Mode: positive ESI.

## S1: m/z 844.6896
57.0704: 216 <C4H9+>;
60.0449: 999 <C2H6NO+>;
67.0546: 146 <C5H7+>;
69.0703: 192 <C5H9+>;
71.0859: 182 <C5H11+>;
81.0702: 170 <C6H9+>;
83.0856: 130 <C6H11+>;
89.0598: 208;
95.0858: 222 <C7H11+>;
97.1012: 126 <C7H13+>;
109.1012: 126 <C8H13+>;
133.1012: 107 <C10H13+>;
245.2261: 152 <C18H29+>;
262.2525: 678 <C18H32N+>;
263.2357: 113 <C18H31O+>;
280.2632: 642 <C18H34NO+>;
298.2741: 211 <C18H36NO2+>;
384.3835: 113 <C24H50NO2+>;
646.6150: 124 <C42H80NO3+>;
664.6245: 560 <C42H82NO4+>;
665.6306: 247;
682.6301: 110 <C42H84NO5+>
Result: Tentatively the lipid HexCer 42:1;O4 (C48H93NO10, [M+H]+). Retention time: 341 s.

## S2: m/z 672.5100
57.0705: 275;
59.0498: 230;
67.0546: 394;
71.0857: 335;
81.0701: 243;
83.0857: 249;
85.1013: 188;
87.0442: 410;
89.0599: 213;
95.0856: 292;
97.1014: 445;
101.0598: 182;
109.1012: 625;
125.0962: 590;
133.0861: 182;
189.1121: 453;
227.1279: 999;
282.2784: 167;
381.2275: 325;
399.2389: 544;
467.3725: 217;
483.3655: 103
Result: Small ions: 109.1012 C8H13+, 97.1014 C7H13+, 95.0856 C7H11+, 89.0599 C4H9O2+, 87.0442 C4H7O2+, 85.1013 C6H13+, 83.0857 C6H11+, 81.0701 C6H9+, 71.0857 C5H11+, 67.0546 C5H7+, 59.0498 C3H7O+, 57.0705 C4H9+. Possible markers: 89.0599 (polyethylene glycol unit). Retention time: 344 s.

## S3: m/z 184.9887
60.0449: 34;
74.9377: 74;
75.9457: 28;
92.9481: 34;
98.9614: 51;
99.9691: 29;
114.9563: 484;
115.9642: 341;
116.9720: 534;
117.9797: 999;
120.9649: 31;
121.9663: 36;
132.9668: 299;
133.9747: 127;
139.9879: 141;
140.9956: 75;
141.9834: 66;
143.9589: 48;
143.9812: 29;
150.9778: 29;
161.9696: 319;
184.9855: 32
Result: Likely inorganic or metal-containing ion. Retention time: 339 s.

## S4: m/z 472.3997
55.0548: 12;
57.0704: 34;
83.0494: 38;
83.0856: 11;
93.0702: 58 <C7H9+>;
95.0492: 999 <C6H7O+>;
95.0855: 16;
96.0525: 67;
97.0649: 10;
109.1011: 25;
111.0805: 446 <C7H11O+>;
112.0837: 28;
113.0596: 103 <C6H9O2+>;
135.0806: 59 <C9H11O+>;
153.0911: 470 <C9H13O2+>;
154.0946: 37;
171.1023: 16;
249.0672: 34;
305.1299: 73;
361.1926: 207;
417.2554: 83;
447.3482: 14
Result: C27H54NO5+; most likely C27H50O5 as [M+NH4]+. No structure assigned. A better scan would help confirm this. Retention time: 341 s.

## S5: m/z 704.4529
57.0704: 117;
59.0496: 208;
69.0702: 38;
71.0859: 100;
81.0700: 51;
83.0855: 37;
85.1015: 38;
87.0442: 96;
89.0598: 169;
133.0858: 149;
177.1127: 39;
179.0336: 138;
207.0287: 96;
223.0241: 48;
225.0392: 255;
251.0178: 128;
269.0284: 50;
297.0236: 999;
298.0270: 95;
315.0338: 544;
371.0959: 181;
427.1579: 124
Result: Small ions: 89.0598 C4H9O2+, 87.0442 C4H7O2+, 81.0700 C6H9+, 71.0859 C5H11+, 59.0496 C3H7O+, 57.0704 C4H9+. Possible markers: 89.0598 (polyethylene glycol unit). Candidate ion formulas, none certain: C36H67NO10P+ (100% of fragment height). Retention time: 339 s.

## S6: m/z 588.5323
57.0704: 110 <C4H9+>;
59.0496: 32 <C3H7O+>;
71.0858: 284 <C5H11+>;
81.0700: 62 <C6H9+>;
83.0857: 38 <C6H11+>;
85.1013: 120 <C6H13+>;
87.0441: 76 <C4H7O2+>;
89.0598: 257;
93.0699: 28 <C7H9+>;
95.0857: 77 <C7H11+>;
107.0855: 29 <C8H11+>;
109.1013: 31 <C8H13+>;
121.0647: 68 <C8H9O+>;
133.0859: 170;
147.0793: 24;
278.2176: 26;
299.1388: 72;
300.1405: 125;
301.1443: 100;
333.1676: 36;
447.3464: 30;
588.5328: 999 <precursor>
Result: Tentatively the lipid Cer 36:1;O2 (C36H71NO3, [M+Na]+). Another ion of the same compound would help confirm this. Retention time: 339 s.

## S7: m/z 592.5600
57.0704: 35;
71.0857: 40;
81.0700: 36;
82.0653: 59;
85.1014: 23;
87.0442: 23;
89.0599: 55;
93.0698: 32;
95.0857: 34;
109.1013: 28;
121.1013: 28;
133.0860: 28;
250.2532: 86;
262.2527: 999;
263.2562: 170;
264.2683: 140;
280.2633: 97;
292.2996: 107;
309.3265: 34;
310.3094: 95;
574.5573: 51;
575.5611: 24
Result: Small ions: 89.0599 C4H9O2+, 82.0653 C5H8N+. Retention time: 343 s.

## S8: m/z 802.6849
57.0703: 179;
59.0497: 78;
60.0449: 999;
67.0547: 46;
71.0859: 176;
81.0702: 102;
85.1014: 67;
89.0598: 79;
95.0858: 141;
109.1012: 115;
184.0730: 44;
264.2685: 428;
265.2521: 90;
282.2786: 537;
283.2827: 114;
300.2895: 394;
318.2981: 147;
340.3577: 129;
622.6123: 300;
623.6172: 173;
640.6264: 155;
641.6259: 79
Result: Small ions: 109.1012 C8H13+, 95.0858 C7H11+, 89.0598 C4H9O2+, 85.1014 C6H13+, 81.0702 C6H9+, 71.0859 C5H11+, 60.0449 C2H6NO+, 59.0497 C3H7O+, 57.0703 C4H9+. Retention time: 342 s.

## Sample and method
Organism or sample type: Homo sapiens
Mass spectrometer: Q Exactive
Method: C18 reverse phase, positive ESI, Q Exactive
Material: feces
Time: day 14
Extract: ethanol-water (9:1)
